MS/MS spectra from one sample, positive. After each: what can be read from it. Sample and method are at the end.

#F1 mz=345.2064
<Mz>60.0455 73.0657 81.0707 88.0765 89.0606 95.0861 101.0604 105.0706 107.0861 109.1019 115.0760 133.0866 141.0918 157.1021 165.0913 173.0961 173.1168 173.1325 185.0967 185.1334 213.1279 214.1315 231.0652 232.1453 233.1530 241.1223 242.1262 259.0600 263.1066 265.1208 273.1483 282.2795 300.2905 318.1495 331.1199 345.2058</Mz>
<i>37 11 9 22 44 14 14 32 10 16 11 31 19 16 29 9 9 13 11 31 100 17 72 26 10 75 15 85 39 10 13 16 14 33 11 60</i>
<label>"" "C4H9O+" "C6H9+" "" "" "C7H11+" "C5H9O2+" "C8H9+" "C8H11+" "C8H13+" "C6H11O2+" "" "C8H13O2+" "C12H13+" "C10H13O2+" "C12H13O+" "" "C13H17+" "C13H13O+" "C14H17+" "C15H17O+" "" "C13H11O4+" "" "" "C16H17O2+" "" "" "" "" "" "" "" "" "" "C21H29O4+ (precursor)"</label>
Call: Ion formula probably C21H29O4+. Retention 697 s.

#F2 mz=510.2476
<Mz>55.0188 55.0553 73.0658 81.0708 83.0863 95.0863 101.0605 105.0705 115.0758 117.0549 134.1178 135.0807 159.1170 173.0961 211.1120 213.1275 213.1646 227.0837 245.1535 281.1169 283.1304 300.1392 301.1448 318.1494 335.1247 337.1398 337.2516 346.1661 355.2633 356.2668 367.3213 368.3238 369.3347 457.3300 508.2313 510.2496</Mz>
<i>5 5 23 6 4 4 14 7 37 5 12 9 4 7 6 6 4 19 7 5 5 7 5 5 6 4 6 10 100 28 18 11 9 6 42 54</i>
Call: Fragments with one fitting formula: 135.0807 C9H11O+, 134.1178 C6H16NO2+, 117.0549 C5H9O3+, 115.0758 C6H11O2+, 105.0705 C8H9+, 101.0605 C5H9O2+, 81.0708 C6H9+. Retention 701 s.

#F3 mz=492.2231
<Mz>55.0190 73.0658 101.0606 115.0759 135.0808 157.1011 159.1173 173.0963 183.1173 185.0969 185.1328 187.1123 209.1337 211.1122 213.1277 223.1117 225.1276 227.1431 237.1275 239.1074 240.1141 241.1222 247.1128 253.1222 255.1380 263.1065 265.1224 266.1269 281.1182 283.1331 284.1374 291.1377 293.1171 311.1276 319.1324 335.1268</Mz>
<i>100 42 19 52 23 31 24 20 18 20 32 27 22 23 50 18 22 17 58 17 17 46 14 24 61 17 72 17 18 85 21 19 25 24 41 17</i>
<label>"C3H3O+" "C4H9O+" "C5H9O2+" "C6H11O2+" "C9H11O+" "C12H13+" "C12H15+" "C12H13O+" "C14H15+" "C13H13O+" "C14H17+" "C13H15O+" "C16H17+" "C15H15O+" "C15H17O+" "C16H15O+" "C16H17O+" "C16H19O+" "C17H17O+" "C16H15O2+" "" "C16H17O2+" "C18H15O+" "C17H17O2+" "C17H19O2+" "C18H15O2+" "C18H17O2+" "" "C18H17O3+" "C18H19O3+" "" "" "" "C19H19O4+" "" ""</label>
Call: Ion formula probably C25H34NO9+. This ion alone may not settle the call. Retention 703 s.

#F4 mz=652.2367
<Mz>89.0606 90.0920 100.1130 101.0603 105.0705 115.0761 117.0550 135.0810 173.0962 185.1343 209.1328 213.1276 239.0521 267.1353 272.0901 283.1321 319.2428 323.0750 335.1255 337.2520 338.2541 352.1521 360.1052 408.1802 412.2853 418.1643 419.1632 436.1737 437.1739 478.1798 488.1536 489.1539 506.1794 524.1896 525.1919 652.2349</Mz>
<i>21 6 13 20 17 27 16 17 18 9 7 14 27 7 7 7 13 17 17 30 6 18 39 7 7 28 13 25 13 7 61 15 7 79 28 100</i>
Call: Fragments with one fitting formula: 135.0810 C9H11O+, 117.0550 C5H9O3+, 115.0761 C6H11O2+, 105.0705 C8H9+, 101.0603 C5H9O2+, 100.1130 C6H14N+, 90.0920 C4H12NO+, 89.0606 C4H9O2+. Retention 709 s.

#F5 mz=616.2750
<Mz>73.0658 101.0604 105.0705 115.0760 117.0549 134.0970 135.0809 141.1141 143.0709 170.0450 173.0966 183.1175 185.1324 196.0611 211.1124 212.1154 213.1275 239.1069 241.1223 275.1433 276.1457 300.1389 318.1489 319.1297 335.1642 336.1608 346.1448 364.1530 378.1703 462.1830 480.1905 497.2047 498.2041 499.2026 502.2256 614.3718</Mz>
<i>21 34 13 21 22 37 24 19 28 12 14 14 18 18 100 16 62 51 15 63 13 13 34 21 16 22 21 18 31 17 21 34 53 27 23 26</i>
<label>"C4H9O+" "C5H9O2+" "C8H9+" "C6H11O2+" "C5H9O3+" "C9H12N+" "C9H11O+" "" "C7H11O3+" "C7H8NO4+" "C12H13O+" "C14H15+" "C14H17+" "C9H10NO4+" "C15H15O+" "" "C15H17O+" "C16H15O2+" "C16H17O2+" "C20H19O+" "" "C21H18NO+" "C21H20NO2+" "" "C22H23O3+" "C21H22NO3+" "C22H20NO3+" "C19H24O7+•" "C23H24NO4+" "" "" "C24H33O11+" "C31H30O6+•" "C30H29NO6+•" "C30H32NO6+" ""</label>
Call: Likely formula C32H41NO11 ([M+H]+, ion C32H42NO11+). Retention 709 s.

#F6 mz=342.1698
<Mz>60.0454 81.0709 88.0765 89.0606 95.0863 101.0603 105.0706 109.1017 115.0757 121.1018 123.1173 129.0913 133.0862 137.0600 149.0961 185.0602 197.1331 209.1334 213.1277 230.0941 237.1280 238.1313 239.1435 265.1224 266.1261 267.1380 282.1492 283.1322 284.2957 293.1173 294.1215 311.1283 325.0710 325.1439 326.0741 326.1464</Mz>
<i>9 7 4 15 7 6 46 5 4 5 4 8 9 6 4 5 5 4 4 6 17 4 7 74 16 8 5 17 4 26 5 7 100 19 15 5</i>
<label>"" "C6H9+" "" "" "C7H11+" "C5H9O2+" "C8H9+" "C8H13+" "C6H11O2+" "C9H13+" "C9H15+" "C7H13O2+" "" "C8H9O2+" "" "C12H9O2+" "C15H17+" "C16H17+" "" "" "C17H17O+" "" "C17H19O+" "C18H17O2+ (C2H7NO2 lost)" "" "C18H19O2+ (C2H5NO2 lost)" "C18H20NO2+ (C2H4O2 lost)" "" "" "C19H17O3+ (CH7NO lost)" "" "C19H19O4+ (CH5N lost)" "" "C20H21O4+ (NH3 lost)" "" ""</label>
Call: Likely formula C20H20O4 ([M+NH4]+, ion C20H24NO4+). Retention 711 s.

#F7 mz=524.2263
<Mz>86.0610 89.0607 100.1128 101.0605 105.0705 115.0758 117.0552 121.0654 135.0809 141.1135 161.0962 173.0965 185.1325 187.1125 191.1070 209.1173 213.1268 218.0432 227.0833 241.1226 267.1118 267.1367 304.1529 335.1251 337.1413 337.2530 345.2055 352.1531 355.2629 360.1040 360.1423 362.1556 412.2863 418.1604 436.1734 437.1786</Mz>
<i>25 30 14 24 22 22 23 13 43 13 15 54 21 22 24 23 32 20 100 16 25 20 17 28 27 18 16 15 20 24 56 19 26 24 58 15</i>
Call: Fragments with one fitting formula: 141.1135 C6H13N4+, 135.0809 C9H11O+, 121.0654 C8H9O+, 117.0552 C5H9O3+, 115.0758 C6H11O2+, 105.0705 C8H9+, 101.0605 C5H9O2+, 100.1128 C6H14N+, 89.0607 C4H9O2+, 86.0610 C4H8NO+. Retention 715 s.

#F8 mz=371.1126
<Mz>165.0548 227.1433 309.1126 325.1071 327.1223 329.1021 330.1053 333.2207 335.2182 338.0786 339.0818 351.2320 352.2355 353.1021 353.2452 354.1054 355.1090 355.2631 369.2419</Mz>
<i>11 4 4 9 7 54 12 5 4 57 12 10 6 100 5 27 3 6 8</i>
<label>"C9H9O3+" "" "" "C19H17O5+ (CH2O2 lost)" "" "C18H17O6+ (C2H2O lost)" "" "" "" "C19H14O6+•" "" "" "" "C20H17O6+ (H2O lost)" "" "" "" "" ""</label>
Call: Likely formula C20H18O7 ([M+H]+, ion C20H19O7+). Retention 718 s.

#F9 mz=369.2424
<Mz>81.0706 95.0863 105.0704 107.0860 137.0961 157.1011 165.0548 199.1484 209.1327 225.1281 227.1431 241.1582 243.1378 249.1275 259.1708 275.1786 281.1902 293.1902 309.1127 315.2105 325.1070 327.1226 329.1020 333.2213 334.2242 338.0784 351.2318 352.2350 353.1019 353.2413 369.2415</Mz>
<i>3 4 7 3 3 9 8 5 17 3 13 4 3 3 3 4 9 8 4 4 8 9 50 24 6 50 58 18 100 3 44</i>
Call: Ion formula probably C24H33O3+. Much of the strong signal is not assigned to this ion. Retention 718 s.

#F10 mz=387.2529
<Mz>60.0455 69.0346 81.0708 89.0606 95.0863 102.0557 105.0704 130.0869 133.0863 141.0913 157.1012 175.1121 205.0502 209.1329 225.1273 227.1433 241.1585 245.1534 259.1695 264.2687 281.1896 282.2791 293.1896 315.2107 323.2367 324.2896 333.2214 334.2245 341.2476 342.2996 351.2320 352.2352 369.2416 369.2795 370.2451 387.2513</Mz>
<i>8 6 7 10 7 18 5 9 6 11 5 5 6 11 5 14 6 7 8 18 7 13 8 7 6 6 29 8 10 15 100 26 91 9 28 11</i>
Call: Likely formula C24H34O4 ([M+H]+, ion C24H35O4+). Retention 719 s.

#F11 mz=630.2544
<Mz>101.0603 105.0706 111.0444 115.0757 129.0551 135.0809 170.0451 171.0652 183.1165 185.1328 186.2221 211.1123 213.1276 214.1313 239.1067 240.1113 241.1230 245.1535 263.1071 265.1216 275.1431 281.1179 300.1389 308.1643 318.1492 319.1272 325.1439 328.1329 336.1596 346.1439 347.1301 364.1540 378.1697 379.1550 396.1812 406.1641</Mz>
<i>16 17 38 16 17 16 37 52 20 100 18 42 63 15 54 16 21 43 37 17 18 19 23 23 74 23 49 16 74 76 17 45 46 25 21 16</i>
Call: Formula candidates: C32H40NO12+ (score 0.54, explains 100%). If C32H40NO12+: fragments: 396.1812 C23H26NO5+, 379.1550 C23H23O5+, 347.1301 C22H19O4+, 346.1439 C22H20NO3+, 336.1596 C21H22NO3+, 325.1439 C20H21O4+, 318.1492 C21H20NO2+, 308.1643 C20H22NO2+, 300.1389 C21H18NO+, 281.1179 C18H17O3+, 275.1431 C20H19O+, 263.1071 C18H15O2+, 245.1535 C16H21O2+, 241.1230 C16H17O2+, 239.1067 C16H15O2+, 213.1276 C15H17O+, 211.1123 C15H15O+, 186.2221 C12H28N+, 185.1328 C14H17+, 171.0652 C8H11O4+, 170.0451 C7H8NO4+, 135.0809 C9H11O+, 129.0551 C6H9O3+, 115.0757 C6H11O2+, 111.0444 C6H7O2+, 105.0706 C8H9+, 101.0603 C5H9O2+. Retention 721 s.

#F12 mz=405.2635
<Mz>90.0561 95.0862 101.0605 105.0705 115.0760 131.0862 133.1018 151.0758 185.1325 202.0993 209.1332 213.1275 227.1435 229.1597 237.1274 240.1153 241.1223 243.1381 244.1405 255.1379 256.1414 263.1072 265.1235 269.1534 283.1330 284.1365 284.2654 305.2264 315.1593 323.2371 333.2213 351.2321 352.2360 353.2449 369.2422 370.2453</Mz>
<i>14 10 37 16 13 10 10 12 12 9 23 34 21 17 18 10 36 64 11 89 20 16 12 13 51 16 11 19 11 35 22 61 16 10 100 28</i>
<label>"" "C7H11+" "C5H9O2+" "C8H9+" "C6H11O2+" "C10H11+" "C10H13+" "C9H11O2+" "C14H17+" "" "C16H17+" "C15H17O+" "C16H19O+" "C16H21O+" "" "" "" "C16H19O2+" "" "" "" "" "" "" "" "" "" "C23H29+" "" "C23H31O+ (CH6O4 lost)" "C24H29O+ (H8O4 lost)" "C24H31O2+ (3 H2O lost)" "" "" "C24H33O3+ (2 H2O lost)" ""</label>
Call: Likely formula C24H36O5 ([M+H]+, ion C24H37O5+). Retention 723 s.
Ranked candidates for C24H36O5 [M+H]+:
3alpha,12alpha-Dihydroxy-6-oxo-5beta-chol-7-en-24-oic Acid, CC(CCC(=O)O)C1CCC2C3=CC(=O)C4CC(O)CCC4(C)C3CC(O)C21C: 6%
2beta,3beta-Dihydroxy-6-oxo-5alpha-chol-7-en-24-oic acid, CC(CCC(=O)O)C1CCC2C3=CC(=O)C4CC(O)C(O)CC4(C)C3CCC21C: 6%
3alpha-Hydroxy-11,12-dioxo-5beta-cholan-24-oic Acid, CC(CCC(=O)O)C1CCC2C3CCC4CC(O)CCC4(C)C3C(=O)C(=O)C12C: 4%
other: 84%

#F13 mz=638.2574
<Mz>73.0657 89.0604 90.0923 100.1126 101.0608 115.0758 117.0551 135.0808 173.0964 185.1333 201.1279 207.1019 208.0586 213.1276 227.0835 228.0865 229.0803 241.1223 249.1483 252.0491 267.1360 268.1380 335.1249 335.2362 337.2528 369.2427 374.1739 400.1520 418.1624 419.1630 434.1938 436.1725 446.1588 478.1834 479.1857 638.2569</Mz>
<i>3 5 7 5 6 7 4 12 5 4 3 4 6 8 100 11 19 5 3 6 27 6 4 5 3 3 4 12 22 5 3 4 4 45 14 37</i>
<label>"" "C4H9O2+" "C4H12NO+" "C6H14N+" "C5H9O2+" "C6H11O2+" "C5H9O3+" "C9H11O+" "C12H13O+" "C14H17+" "" "" "C8H11NNaO4+" "C15H17O+" "" "" "" "C16H17O2+" "" "C9H11NNaO6+" "C16H20NaO2+" "" "" "C22H32NaO+" "" "" "C22H25NNaO3+" "C23H23NNaO4+" "C23H25NNaO5+" "" "" "" "" "" "" "C32H41NNaO11+ (precursor)"</label>
Call: Ion formula probably C32H41NNaO11+. This ion alone may not settle the call. Retention 725 s.

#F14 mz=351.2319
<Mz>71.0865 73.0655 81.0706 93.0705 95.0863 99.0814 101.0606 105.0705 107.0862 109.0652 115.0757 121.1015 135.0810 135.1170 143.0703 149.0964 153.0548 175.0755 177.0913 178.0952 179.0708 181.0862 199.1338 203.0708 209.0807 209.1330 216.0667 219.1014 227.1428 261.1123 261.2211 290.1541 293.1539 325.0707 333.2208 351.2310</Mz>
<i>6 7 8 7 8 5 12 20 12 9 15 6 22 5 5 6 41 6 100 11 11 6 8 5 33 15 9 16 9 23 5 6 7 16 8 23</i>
<label>"C5H11+" "C4H9O+" "C6H9+" "C7H9+" "C7H11+" "C6H11O+" "C5H9O2+" "C8H9+" "C8H11+" "C7H9O+" "C6H11O2+" "C9H13+" "C9H11O+" "C10H15+" "" "C10H13O+" "" "C11H11O2+" "C11H13O2+" "" "" "" "" "" "" "C16H17+" "" "" "" "" "" "" "C20H21O2+ (C4H10 lost)" "" "" "C24H31O2+ (precursor)"</label>
Call: Ion formula probably C24H31O2+. Retention 730 s.

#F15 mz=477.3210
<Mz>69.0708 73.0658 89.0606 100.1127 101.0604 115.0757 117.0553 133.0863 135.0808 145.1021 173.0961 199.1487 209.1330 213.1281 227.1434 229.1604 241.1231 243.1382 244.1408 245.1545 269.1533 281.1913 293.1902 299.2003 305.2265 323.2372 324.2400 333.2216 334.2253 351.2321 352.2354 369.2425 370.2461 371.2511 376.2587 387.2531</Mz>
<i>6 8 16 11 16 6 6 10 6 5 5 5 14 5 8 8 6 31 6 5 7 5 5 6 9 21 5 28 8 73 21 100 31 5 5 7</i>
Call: Likely formula C28H44O6 ([M+H]+, ion C28H45O6+). Much of the strong signal is not assigned to this ion. Retention 730 s.

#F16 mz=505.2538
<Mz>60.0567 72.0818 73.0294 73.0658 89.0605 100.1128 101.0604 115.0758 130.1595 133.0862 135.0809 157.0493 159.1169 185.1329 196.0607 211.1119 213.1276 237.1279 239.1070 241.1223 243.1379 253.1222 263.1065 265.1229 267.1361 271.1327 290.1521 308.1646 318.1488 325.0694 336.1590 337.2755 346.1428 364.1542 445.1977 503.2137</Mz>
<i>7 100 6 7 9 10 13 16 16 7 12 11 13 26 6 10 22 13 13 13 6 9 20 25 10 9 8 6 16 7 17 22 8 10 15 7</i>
<label>"" "C4H10N+" "C3H5O2+" "C4H9O+" "C4H9O2+" "C6H14N+" "C5H9O2+" "C6H11O2+" "C8H20N+" "C6H13O3+" "C9H11O+" "C7H9O4+" "C12H15+" "C14H17+" "C9H10NO4+" "C15H15O+" "C15H17O+" "C17H17O+" "C16H15O2+" "C16H17O2+" "C16H19O2+" "C17H17O2+" "C18H15O2+" "C18H17O2+" "" "C17H19O3+" "" "C20H22NO2+" "" "" "C18H24O6+•" "" "" "" "C23H29N2O7+ (C3H8O lost)" ""</label>
Call: Ion formula probably C26H37N2O8+. This ion alone may not settle the call. Retention 732 s.

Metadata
Organism: Fusarium fujikuroi
MS platform: Q Exactive
Treatment: conditioned medium of R. solanacearum ΔrmyA mutant (no ralsolamycin)
Medium: low-nitrogen ICI medium (6 mM NH4NO3)
Material: culture extract
Study: Fusarium
